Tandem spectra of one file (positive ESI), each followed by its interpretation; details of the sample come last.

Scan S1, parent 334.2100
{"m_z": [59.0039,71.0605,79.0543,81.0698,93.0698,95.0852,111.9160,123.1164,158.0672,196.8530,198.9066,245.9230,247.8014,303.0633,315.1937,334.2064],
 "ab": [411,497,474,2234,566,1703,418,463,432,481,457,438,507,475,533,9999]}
By mass alone: 123.1164 C9H15+, 95.0852 C7H11+, 93.0698 C7H9+, 81.0698 C6H9+, 79.0543 C6H7+, 71.0605 C3H7N2+. Eluted at 5.1 min.

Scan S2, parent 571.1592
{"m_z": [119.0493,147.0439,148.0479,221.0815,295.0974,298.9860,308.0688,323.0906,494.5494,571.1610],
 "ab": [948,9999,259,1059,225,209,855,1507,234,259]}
Tentative composition C32H27O10+. Eluted at 5.1 min.
Peak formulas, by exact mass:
m/z 119.0493 C8H7O+
m/z 147.0439 C9H7O2+
m/z 221.0815 C12H13O4+
m/z 323.0906 C19H15O5+
m/z 571.1610 C32H27O10+ (precursor)

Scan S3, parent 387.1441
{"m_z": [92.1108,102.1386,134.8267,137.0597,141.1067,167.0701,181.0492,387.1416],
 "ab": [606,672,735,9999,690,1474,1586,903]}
Ion C21H23O7+, likely [M+H]+ of C21H22O7; structure open. Eluted at 5.3 min.
Peak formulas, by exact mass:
m/z 137.0597 C8H9O2+
m/z 167.0701 C9H11O3+
m/z 181.0492 C9H9O4+
m/z 387.1416 C21H23O7+ (precursor)

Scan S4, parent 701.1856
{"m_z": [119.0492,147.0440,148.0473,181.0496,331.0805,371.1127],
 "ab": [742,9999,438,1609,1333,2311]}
Tentative composition C37H33O14+. This scan alone may not settle the call. Eluted at 5.3 min.
Peak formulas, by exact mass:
m/z 119.0492 C8H7O+
m/z 147.0440 C9H7O2+
m/z 181.0496 C9H9O4+
m/z 331.0805 C17H15O7+
m/z 371.1127 C20H19O7+

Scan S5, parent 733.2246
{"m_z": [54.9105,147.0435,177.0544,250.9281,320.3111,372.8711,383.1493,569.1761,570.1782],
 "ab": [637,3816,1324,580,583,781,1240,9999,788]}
Formula candidates: C40H38NaO12+ 0.38. Eluted at 5.3 min.

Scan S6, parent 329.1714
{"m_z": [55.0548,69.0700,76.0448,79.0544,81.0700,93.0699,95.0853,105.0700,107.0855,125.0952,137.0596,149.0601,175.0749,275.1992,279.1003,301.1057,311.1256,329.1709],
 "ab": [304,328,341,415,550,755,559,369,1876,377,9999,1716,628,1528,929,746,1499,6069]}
Tentative composition C18H26NaO4+. Another ion of the same compound would help confirm this. Eluted at 5.3 min.
Peak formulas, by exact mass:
m/z 79.0544 C6H7+
m/z 81.0700 C6H9+
m/z 93.0699 C7H9+
m/z 95.0853 C7H11+
m/z 107.0855 C8H11+
m/z 137.0596 C8H9O2+
m/z 149.0601 C9H9O2+
m/z 175.0749 C11H11O2+
m/z 329.1709 C18H26NaO4+ (precursor)

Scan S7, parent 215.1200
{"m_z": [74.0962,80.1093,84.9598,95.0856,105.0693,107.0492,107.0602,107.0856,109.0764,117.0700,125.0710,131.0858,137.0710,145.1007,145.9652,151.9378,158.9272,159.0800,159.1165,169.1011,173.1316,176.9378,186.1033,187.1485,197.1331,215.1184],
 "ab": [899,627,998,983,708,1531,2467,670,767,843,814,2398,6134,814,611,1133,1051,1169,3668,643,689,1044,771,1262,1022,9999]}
By mass alone: 131.0858 C10H11+, 125.0710 C6H9N2O+, 117.0700 C9H9+, 109.0764 C6H9N2+, 107.0856 C8H11+, 95.0856 C7H11+, 74.0962 C4H12N+. Eluted at 5.3 min.

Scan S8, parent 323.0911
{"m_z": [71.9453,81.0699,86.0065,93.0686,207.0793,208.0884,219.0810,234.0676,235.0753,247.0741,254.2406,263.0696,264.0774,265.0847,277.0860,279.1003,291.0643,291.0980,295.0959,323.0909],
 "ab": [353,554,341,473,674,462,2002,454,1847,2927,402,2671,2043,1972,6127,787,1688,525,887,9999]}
Ion C19H15O5+, likely [M+H]+ of C19H14O5; structure open. Eluted at 5.4 min.
Peak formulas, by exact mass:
m/z 207.0793 C15H11O+
m/z 219.0810 C16H11O+
m/z 235.0753 C16H11O2+ (C3H4O3 lost)
m/z 263.0696 C17H11O3+ (C2H4O2 lost)
m/z 264.0774 C17H12O3+•
m/z 265.0847 C17H13O3+ (C2H2O2 lost)
m/z 277.0860 C18H13O3+ (CH2O2 lost)
m/z 279.1003 C18H15O3+ (CO2 lost)
m/z 291.0643 C18H11O4+ (CH4O lost)
m/z 295.0959 C18H15O4+ (CO lost)
m/z 323.0909 C19H15O5+ (precursor)

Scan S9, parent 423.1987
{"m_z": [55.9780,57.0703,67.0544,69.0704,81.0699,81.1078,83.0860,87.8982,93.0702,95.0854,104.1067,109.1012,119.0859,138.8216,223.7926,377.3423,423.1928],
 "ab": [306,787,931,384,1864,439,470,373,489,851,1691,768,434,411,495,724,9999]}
By mass alone: 119.0859 C9H11+, 109.1012 C8H13+, 104.1067 C5H14NO+, 95.0854 C7H11+, 93.0702 C7H9+, 83.0860 C6H11+, 81.0699 C6H9+, 69.0704 C5H9+, 67.0544 C5H7+, 57.0703 C4H9+. Commonly read as 104.1067 (choline), though other structures fit. Eluted at 5.4 min.

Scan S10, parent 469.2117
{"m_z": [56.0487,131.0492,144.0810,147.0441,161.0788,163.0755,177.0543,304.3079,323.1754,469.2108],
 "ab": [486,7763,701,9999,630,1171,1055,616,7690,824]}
Tentative composition C29H29N2O4+. Eluted at 5.4 min.
Peak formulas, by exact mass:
m/z 56.0487 C3H6N+
m/z 131.0492 C9H7O+
m/z 144.0810 C10H10N+
m/z 147.0441 C9H7O2+
m/z 163.0755 C10H11O2+
m/z 177.0543 C10H9O3+
m/z 323.1754 C20H23N2O2+
m/z 469.2108 C29H29N2O4+ (precursor)

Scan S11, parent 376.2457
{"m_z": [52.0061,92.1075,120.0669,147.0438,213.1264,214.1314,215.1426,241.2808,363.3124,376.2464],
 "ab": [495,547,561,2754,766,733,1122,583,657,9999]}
Ion formula C20H35NNaO4+; adduct and structure open. Another ion of the same compound would help confirm this. Eluted at 5.4 min.

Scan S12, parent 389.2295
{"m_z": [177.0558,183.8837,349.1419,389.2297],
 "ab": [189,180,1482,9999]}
Tentative composition C21H34NaO5+. Eluted at 5.4 min.

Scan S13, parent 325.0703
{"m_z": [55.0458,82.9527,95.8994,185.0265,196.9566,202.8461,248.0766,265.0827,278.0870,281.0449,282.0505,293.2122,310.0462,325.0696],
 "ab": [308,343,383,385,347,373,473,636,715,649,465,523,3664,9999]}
[M+H]+ of C18H12O6; a weak lead is Sterigmatocystin, COc1cc2c(c3oc4cccc(O)c4c(=O)c13)C1C=COC1O2 or something close to it. Eluted at 5.5 min.
Peak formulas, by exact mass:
m/z 281.0449 C16H9O5+ (C2H4O lost)
m/z 310.0462 C17H10O6+•
m/z 325.0696 C18H13O6+ (precursor)
Candidates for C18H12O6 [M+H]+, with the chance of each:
Sterigmatocystin, COc1cc2c(c3oc4cccc(O)c4c(=O)c13)C1C=COC1O2 (0.33)
4-(furan-3-yl)-3,8-dihydroxy-1-methoxyxanthen-9-one, COc1cc(O)c(-c2ccoc2)c2oc3cccc(O)c3c(=O)c12 (0.11)
something else (0.56)

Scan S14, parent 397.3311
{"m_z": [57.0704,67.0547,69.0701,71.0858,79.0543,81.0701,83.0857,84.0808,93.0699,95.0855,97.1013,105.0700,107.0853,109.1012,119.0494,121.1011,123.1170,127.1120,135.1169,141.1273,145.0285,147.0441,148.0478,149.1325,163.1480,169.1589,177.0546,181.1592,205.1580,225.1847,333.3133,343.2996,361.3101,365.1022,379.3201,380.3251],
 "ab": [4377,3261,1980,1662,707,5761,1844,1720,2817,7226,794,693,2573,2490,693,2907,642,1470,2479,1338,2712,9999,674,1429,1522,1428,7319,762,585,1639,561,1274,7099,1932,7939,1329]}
Precursor loses H2O to 379.3201, 2 H2O to 361.3101, 3 H2O to 343.2996. By mass alone: 169.1589 C11H21O+, 163.1480 C12H19+, 149.1325 C11H17+, 141.1273 C9H17O+, 135.1169 C10H15+, 127.1120 C8H15O+, 123.1170 C9H15+, 121.1011 C9H13+, 109.1012 C8H13+, 107.0853 C8H11+, 105.0700 C8H9+, 97.1013 C7H13+, 95.0855 C7H11+, 93.0699 C7H9+, 84.0808 C5H10N+, 83.0857 C6H11+, 81.0701 C6H9+, 79.0543 C6H7+, 71.0858 C5H11+, 69.0701 C5H9+, 67.0547 C5H7+, 57.0704 C4H9+. Commonly read as 84.0808 (lysine or pipecolate immonium), though other structures fit. Eluted at 5.5 min.

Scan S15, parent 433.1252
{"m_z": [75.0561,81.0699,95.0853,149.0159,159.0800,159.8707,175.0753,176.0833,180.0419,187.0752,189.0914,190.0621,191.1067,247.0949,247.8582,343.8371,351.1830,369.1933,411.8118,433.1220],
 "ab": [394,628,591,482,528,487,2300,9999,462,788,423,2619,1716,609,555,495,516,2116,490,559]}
Formula candidates: C23H22NaO7+ 0.55; C18H26O10P+ 0.29. The first would be C23H22O7 as [M+Na]+. Under C23H22NaO7+: main product ions: 247.0949 C12H16NaO4+, 191.1067 C12H15O2+, 189.0914 C12H13O2+, 187.0752 C12H11O2+, 175.0753 C11H11O2+, 159.0800 C11H11O+, 95.0853 C7H11+, 81.0699 C6H9+. Eluted at 5.6 min.

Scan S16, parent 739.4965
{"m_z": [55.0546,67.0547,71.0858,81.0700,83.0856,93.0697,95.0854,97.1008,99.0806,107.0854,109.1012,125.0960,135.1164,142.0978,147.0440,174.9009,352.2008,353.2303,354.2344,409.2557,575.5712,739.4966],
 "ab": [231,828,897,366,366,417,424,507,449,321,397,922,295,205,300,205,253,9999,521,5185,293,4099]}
Tentative composition C39H72NaO11+. Eluted at 5.6 min.
Peak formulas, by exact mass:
m/z 67.0547 C5H7+
m/z 71.0858 C5H11+
m/z 93.0697 C7H9+
m/z 95.0854 C7H11+
m/z 97.1008 C7H13+
m/z 99.0806 C6H11O+
m/z 125.0960 C8H13O+
m/z 353.2303 C18H34NaO5+
m/z 409.2557 C21H38NaO6+
m/z 739.4966 C39H72NaO11+ (precursor)

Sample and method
Source given for the study: C57BL/6N
MS platform: Q Exactive
Preparation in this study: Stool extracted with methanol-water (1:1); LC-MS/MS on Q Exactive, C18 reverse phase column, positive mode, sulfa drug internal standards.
Latitude and longitude as deposited: 42.06 N, 87.67 W
Method: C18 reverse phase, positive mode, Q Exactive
Material: rodent bedding
Extract: methanol-water (1:1)
Time: necropsy
Data set: ONR Primary - Stool
